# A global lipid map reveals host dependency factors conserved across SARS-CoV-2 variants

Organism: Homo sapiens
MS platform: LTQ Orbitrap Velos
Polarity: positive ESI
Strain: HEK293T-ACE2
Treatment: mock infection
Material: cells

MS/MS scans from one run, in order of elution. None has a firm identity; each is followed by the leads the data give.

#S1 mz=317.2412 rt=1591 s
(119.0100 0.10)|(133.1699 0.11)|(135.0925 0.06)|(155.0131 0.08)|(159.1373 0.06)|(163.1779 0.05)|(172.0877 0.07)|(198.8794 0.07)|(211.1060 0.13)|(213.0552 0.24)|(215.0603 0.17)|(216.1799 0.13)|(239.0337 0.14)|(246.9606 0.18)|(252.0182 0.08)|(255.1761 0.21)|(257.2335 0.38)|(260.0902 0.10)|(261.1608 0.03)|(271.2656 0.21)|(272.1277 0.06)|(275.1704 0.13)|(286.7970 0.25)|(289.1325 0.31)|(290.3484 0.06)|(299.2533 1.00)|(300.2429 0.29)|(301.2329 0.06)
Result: Not annotated.

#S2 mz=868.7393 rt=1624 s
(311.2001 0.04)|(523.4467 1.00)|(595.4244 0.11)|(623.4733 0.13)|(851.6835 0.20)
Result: Best ion formula, uncertain: C55H98NO6+.

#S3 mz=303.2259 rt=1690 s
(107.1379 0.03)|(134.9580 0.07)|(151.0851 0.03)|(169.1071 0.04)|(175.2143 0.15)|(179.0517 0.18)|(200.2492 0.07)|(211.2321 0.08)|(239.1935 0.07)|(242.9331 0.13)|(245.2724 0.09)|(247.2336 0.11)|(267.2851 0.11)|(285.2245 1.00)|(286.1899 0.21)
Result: Best ion formula, uncertain: C13H32N2NaO4+. Another ion of the same compound would help confirm this. Some main peaks are unassigned, so the spectrum may be mixed.
